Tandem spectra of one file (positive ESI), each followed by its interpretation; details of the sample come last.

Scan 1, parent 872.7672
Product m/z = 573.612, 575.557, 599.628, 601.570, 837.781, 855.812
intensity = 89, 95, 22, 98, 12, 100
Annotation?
Best ion formula, uncertain: C55H102NO6+. This scan alone may not settle the call. Some main peaks are unassigned, so the spectrum may be mixed. RT 27.0 min.

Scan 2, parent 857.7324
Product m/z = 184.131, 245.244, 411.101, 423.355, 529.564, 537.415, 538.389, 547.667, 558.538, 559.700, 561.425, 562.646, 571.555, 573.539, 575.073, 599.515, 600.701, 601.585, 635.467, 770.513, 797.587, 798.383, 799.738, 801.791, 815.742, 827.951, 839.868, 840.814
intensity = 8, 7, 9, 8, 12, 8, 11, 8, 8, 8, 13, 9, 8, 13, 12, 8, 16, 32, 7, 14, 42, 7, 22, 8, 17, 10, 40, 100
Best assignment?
Best ion formula, uncertain: C53H97N2O6+. Another ion of the same compound would help confirm this. RT 26.0 min.

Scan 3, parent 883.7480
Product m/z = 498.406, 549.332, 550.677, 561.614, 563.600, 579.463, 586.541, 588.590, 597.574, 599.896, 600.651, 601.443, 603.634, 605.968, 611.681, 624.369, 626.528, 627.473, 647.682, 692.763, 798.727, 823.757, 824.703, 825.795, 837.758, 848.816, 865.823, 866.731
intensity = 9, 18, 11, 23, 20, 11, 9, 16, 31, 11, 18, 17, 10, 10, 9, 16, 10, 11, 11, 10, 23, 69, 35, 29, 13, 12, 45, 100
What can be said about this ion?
The ion is C55H99N2O6+. Another ion of the same compound would help confirm this. RT 26.2 min.

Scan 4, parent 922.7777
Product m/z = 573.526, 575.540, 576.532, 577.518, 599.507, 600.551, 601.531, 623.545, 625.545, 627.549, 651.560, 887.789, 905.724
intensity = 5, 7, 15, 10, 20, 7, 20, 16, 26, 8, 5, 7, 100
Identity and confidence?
Best ion formula, uncertain: C59H102NO6+. What was isolated is the M+2 isotope of that ion. RT 26.8 min.

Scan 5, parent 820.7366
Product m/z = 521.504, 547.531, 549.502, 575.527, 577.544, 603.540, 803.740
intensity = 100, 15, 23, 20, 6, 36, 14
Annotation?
Best ion formula, uncertain: C51H98NO6+. RT 26.9 min.

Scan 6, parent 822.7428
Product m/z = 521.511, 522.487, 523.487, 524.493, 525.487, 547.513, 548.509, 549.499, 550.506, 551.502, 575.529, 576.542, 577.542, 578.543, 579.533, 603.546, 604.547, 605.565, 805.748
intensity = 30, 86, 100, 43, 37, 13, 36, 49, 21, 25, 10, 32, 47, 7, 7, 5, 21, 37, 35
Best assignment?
The ion is C51H98NO6+. What was isolated is the M+2 isotope of that ion. RT 27.0 min.

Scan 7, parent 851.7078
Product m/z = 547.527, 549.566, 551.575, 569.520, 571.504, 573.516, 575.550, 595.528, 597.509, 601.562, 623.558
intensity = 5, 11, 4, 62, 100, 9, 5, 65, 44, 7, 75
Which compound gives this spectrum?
The ion is C53H96NaO6+. Class: Glycerolipids. This scan alone may not settle the call. Estimated probability 0.90. RT 27.1 min.
Peak formulas, by exact mass: 551.575 C37H75O2+; 623.558 C37H76NaO5+

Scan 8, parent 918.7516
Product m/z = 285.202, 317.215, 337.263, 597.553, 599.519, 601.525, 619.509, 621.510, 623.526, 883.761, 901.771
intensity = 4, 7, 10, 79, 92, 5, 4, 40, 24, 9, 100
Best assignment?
Best ion formula, uncertain: C59H100NO6+. RT 26.1 min.

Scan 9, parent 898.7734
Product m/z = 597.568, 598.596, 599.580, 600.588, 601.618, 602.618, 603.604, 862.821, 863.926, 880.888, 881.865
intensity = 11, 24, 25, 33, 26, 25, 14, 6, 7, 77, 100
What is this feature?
Best ion formula, uncertain: C57H102NO6+. What was isolated is the M+2 isotope of that ion. RT 26.7 min.

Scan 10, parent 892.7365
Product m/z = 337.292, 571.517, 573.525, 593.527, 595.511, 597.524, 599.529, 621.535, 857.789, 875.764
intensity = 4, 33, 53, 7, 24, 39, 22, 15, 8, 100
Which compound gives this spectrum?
Best ion formula, uncertain: C57H98NO6+. This scan alone may not settle the call. Estimated probability 0.78. RT 26.0 min.
Peak formulas, by exact mass: 573.525 C38H69O3+; 593.527 C41H69O2+; 595.511 C40H67O3+; 597.524 C40H69O3+; 599.529 C39H69NO3+•; 621.535 C38H71NO5+•

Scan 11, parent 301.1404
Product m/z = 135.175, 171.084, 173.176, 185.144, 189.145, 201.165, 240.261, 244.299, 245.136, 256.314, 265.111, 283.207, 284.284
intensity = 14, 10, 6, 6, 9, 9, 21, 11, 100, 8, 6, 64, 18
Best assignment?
The ion is C16H22NaO4+. Another ion of the same compound would help confirm this. RT 26.3 min.

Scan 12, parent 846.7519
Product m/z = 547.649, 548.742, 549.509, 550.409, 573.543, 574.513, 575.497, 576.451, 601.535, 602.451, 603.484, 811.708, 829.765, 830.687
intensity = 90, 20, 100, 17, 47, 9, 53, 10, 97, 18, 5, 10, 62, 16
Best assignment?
Best ion formula, uncertain: C53H100NO6+. RT 27.0 min.

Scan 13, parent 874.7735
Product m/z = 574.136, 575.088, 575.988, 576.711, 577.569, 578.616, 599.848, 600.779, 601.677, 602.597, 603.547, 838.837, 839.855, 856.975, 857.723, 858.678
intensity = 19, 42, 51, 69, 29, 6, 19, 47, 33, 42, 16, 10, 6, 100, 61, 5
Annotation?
Best ion formula, uncertain: C55H102NO6+. What was isolated is the M+2 isotope of that ion. RT 27.0 min.

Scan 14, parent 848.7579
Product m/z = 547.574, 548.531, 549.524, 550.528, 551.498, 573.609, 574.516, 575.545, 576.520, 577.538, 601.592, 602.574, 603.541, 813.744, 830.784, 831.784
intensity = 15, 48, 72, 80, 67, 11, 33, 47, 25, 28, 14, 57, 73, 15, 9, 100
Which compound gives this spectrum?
Best ion formula, uncertain: C53H100NO6+. What was isolated is the M+2 isotope of that ion. RT 27.0 min.

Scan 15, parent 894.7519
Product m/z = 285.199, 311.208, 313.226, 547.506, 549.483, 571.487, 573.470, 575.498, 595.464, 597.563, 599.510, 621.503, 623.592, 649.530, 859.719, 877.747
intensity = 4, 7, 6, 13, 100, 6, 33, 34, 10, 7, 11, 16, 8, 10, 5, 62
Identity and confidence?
Best ion formula, uncertain: C57H100NO6+. RT 26.7 min.

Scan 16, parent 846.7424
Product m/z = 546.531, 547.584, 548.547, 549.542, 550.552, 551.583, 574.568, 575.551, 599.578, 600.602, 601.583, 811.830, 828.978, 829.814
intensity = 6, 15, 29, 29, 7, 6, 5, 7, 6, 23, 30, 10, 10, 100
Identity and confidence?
Best ion formula, uncertain: C53H98NO6+. What was isolated is the M+2 isotope of that ion. RT 26.6 min.

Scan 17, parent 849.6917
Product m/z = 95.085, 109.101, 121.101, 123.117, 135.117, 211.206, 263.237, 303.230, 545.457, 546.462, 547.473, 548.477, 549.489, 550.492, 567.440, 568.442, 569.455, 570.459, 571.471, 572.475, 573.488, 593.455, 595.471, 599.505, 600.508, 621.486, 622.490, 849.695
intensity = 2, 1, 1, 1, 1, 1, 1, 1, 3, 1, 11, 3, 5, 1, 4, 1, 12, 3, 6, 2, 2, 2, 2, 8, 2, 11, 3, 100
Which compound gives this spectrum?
Best ion formula, uncertain: C53H94NaO6+. RT 26.6 min.
Peak formulas, by exact mass: 95.085 C7H11+; 109.101 C8H13+; 121.101 C9H13+; 123.117 C9H15+; 135.117 C10H15+; 211.206 C14H27O+; 263.237 C18H31O+; 303.230 C18H32NaO2+; 545.457 C35H61O4+; 547.473 C35H63O4+; 549.489 C35H65O4+; 593.455 C37H62NaO4+; 599.505 C39H67O4+; 621.486 C39H66NaO4+; 849.695 C53H94NaO6+ precursor

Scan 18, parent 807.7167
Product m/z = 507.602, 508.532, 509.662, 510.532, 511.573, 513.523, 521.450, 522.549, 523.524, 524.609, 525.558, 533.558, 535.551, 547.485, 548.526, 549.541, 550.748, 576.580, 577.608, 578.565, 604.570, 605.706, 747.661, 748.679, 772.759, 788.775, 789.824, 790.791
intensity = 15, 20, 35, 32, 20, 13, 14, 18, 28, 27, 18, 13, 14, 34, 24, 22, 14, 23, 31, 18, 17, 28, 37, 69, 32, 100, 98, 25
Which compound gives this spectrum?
Best ion formula, uncertain: C49H95N2O6+. Another ion of the same compound would help confirm this. RT 26.4 min.

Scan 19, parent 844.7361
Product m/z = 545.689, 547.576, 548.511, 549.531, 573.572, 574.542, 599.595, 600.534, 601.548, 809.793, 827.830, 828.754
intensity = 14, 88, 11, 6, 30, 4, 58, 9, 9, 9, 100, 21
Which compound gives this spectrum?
Best ion formula, uncertain: C53H98NO6+. RT 26.5 min.

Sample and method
Source: Homo sapiens
MS platform: LTQ Velos ETD
Material: blood plasma
Clinical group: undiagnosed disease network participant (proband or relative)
Method: LC-MS/MS lipidomics positive mode
Data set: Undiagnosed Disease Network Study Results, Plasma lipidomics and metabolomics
